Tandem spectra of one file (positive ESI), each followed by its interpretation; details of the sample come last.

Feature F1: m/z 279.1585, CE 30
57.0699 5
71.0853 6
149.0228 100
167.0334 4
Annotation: Tentatively MEHP, CCCCC(CC)COC(=O)c1ccccc1C(=O)O (C16H22O4, [M+H]+). Estimated probability 0.67. tR 1169 s.
Candidates for C16H22O4 [M+H]+, with the chance of each: MEHP, CCCCC(CC)COC(=O)c1ccccc1C(=O)O 67%; Octyl hydrogen phthalate, CCCCCCCCOC(=O)c1ccccc1C(=O)O 4%; other 29%

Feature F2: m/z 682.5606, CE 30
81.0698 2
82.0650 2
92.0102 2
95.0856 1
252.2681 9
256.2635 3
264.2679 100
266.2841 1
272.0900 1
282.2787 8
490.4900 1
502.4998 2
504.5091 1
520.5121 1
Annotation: Probably HexCer 34:1;O2, C40H77NO8, as [M+H-H2O]+. Estimated probability 0.81. tR 1169 s.

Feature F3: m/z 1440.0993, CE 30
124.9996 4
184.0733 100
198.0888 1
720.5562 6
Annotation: Probably PC 31:0, C39H78NO8P, as [2M+H]+. Another ion of the same compound would help confirm this. Estimated probability 0.81. tR 1172 s.

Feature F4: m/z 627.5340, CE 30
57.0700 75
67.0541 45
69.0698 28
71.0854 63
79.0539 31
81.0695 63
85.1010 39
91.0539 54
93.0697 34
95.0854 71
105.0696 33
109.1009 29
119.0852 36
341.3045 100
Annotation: Best ion formula, uncertain: C41H71O4+. Estimated probability 0.51. tR 1173 s.

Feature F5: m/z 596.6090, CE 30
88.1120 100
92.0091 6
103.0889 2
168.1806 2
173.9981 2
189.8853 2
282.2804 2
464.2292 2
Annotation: By mass alone: 88.1120 C5H14N+. Candidate ion formulas, none certain: C37H78N3O2+, score 0.08. tR 1176 s.

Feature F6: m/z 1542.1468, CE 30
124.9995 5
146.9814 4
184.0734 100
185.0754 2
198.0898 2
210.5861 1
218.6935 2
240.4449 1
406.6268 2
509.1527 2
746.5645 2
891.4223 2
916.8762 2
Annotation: A weak lead: PC 34:1, C42H82NO8P, [2M+Na]+. Another ion of the same compound would help confirm this. Estimated probability 0.68. tR 1182 s.

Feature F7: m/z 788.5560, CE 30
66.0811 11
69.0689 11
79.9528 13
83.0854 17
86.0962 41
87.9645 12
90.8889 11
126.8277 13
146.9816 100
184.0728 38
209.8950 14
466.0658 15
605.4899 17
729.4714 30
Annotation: Likely formula C44H80NO7P ([M+Na]+, ion C44H80NNaO7P+). Class: Glycerophospholipids. This scan alone may not settle the call. Estimated probability 0.86. tR 1183 s.

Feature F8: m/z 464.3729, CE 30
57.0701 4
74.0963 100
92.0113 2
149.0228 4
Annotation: Best ion formula, uncertain: C28H50NO4+. Estimated probability 0.78. tR 1184 s.

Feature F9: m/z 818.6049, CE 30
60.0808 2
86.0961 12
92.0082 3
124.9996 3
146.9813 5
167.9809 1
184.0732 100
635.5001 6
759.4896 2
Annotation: Likely formula C48H84NO7P ([M+H]+, ion C48H85NO7P+). Class: Glycerophospholipids. Estimated probability 0.88. tR 1184 s.

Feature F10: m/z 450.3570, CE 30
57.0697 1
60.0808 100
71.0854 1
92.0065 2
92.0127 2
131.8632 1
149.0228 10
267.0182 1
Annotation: The ion is C27H48NO4+. This scan alone may not settle the call. Estimated probability 0.95. tR 1185 s.

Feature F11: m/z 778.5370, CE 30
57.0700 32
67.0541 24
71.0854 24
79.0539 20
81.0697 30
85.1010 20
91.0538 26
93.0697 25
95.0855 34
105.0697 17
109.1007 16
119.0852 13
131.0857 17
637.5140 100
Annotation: The ion is C44H77NO8P+. Estimated probability 1.00. tR 1186 s.

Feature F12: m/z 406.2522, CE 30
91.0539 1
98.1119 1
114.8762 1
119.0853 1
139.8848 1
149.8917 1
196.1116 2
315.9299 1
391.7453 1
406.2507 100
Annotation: Likely diAMS, CC(C)(c1ccccc1)c1ccc(Nc2ccc(C(C)(C)c3ccccc3)cc2)cc1 (C30H31N, [M+H]+). Estimated probability 0.82. tR 1187 s.
Candidates for C30H31N [M+H]+, with the chance of each: diAMS, CC(C)(c1ccccc1)c1ccc(Nc2ccc(C(C)(C)c3ccccc3)cc2)cc1 82%; CC(C)(c1ccccc1)c1ccc(Nc2cccc(C(C)(C)c3ccccc3)c2)cc1 7%; other 11%

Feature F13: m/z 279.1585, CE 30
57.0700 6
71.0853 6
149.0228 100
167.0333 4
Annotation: Tentatively MEHP, CCCCC(CC)COC(=O)c1ccccc1C(=O)O (C16H22O4, [M+H]+). Estimated probability 0.66. tR 1189 s.
Candidates for C16H22O4 [M+H]+, with the chance of each: MEHP, CCCCC(CC)COC(=O)c1ccccc1C(=O)O 66%; Octyl hydrogen phthalate, CCCCCCCCOC(=O)c1ccccc1C(=O)O 4%; other 30%

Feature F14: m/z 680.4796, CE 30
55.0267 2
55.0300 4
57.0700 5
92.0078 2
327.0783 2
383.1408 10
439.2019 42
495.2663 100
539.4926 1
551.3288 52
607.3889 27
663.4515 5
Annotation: The ion is C42H67NO4P+. Class: Organic phosphoric acids and derivatives. Estimated probability 0.94. tR 1189 s.

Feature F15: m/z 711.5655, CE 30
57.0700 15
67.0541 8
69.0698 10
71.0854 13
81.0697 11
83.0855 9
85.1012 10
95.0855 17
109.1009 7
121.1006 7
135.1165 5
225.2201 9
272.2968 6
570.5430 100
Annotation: By mass alone: 95.0855 C7H11+, 81.0697 C6H9+, 71.0854 C5H11+, 69.0698 C5H9+, 57.0700 C4H9+. Candidate ion formulas, none certain: C44H75N2O5+, score 0.10. tR 1189 s.

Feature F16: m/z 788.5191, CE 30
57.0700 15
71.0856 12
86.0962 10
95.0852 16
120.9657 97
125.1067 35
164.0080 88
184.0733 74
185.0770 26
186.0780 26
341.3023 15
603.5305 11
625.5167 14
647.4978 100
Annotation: Neutral losses: C2H8NO4P to 647.4978. The ion is C43H76NNaO8P+. Class: Glycerophospholipids. Another ion of the same compound would help confirm this. Estimated probability 0.98. tR 1190 s.

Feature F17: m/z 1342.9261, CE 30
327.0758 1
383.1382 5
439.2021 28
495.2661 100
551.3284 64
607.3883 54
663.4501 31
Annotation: The ion is C84H130NO8P2+. Another ion of the same compound would help confirm this. Much of the strong signal is not assigned to this ion. tR 1191 s.

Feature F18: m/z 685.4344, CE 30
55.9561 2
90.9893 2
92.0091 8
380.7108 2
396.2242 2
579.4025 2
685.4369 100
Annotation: The ion is C42H63NaO4P+. Another ion of the same compound would help confirm this. tR 1192 s.

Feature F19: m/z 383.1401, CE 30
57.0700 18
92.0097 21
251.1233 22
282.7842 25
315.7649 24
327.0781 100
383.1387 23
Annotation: Neutral losses: C4H8 to 327.0781. Best ion formula, uncertain: C22H24O4P+. Estimated probability 0.63. tR 1192 s.
Candidates for C22H23O4P [M+H]+, with the chance of each: (2-tert-butylphenyl) diphenyl phosphate, CC(C)(C)c1ccccc1OP(=O)(Oc1ccccc1)Oc1ccccc1 30%; (4-tert-butylphenyl) diphenyl phosphate, CC(C)(C)c1ccc(OP(=O)(Oc2ccccc2)Oc2ccccc2)cc1 11%; other 59%

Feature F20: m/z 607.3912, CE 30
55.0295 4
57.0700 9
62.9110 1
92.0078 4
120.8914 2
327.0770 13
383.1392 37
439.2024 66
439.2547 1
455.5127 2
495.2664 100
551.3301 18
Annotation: Likely formula C38H55O4P ([M+H]+, ion C38H56O4P+). tR 1192 s.

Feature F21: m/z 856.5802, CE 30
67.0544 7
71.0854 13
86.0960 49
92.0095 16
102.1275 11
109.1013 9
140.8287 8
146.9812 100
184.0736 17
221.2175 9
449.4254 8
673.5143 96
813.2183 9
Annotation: Likely formula C48H84NO8P ([M+Na]+, ion C48H84NNaO8P+). This scan alone may not settle the call. Estimated probability 0.85. tR 1193 s.

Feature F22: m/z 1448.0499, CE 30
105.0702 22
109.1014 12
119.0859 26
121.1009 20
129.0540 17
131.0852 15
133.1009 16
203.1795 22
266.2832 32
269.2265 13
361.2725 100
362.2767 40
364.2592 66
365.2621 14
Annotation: Probably PE O-36:5, C41H74NO7P, as [2M+H]+. Another ion of the same compound would help confirm this. Estimated probability 0.85. tR 1195 s.

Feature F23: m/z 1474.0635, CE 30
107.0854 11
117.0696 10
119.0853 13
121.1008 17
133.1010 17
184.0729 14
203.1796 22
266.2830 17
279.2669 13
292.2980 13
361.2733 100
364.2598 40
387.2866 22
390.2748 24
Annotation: A weak lead: PE O-36:4, C41H76NO7P, [2M+Na]+. Another ion of the same compound would help confirm this. Estimated probability 0.54. tR 1197 s.

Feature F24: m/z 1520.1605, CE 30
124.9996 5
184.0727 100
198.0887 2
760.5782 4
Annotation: Probably PC 34:1, C42H82NO8P, as [2M+H]+. Another ion of the same compound would help confirm this. Estimated probability 0.87. tR 1198 s.

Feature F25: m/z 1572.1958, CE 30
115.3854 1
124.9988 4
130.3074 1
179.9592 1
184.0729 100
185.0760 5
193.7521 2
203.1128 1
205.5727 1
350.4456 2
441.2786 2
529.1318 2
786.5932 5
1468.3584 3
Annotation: A weak lead: PC 36:2, C44H84NO8P, [2M+H]+. Another ion of the same compound would help confirm this. Estimated probability 0.65. tR 1201 s.

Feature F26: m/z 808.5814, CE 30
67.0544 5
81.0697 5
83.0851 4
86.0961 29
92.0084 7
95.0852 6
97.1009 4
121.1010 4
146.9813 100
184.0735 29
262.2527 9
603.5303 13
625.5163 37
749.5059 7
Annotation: Likely formula C44H84NO8P ([M+Na]+, ion C44H84NNaO8P+). Estimated probability 0.71. tR 1202 s.

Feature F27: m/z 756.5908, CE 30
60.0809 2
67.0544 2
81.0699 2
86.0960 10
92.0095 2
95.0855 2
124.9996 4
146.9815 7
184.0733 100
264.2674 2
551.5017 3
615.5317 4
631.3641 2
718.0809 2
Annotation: Best ion formula, uncertain: C43H83NO7P+. tR 1204 s.

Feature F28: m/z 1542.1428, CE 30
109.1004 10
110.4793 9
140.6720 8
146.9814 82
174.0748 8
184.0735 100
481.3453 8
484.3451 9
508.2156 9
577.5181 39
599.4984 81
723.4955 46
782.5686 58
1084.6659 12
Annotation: The ion is C84H164N2NaO16P2+. Another ion of the same compound would help confirm this. Much of the strong signal is not assigned to this ion. tR 1204 s.

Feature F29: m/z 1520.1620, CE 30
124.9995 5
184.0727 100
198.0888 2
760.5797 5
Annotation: Probably PC 34:1, C42H82NO8P, as [2M+H]+. Another ion of the same compound would help confirm this. Estimated probability 0.87. tR 1205 s.

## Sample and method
Organism or sample type: Mus musculus
Instrument: Thermo Q Exactive Orbitrap
Sample: treatment: even-chain fatty acid mix (FA 16:0, FA 16:1(9Z)); strain: 3T3-L1; time: 96 h; dose: 100 uM; material: differentiated adipocytes (cultured cells); genotype: wild type
Dataset: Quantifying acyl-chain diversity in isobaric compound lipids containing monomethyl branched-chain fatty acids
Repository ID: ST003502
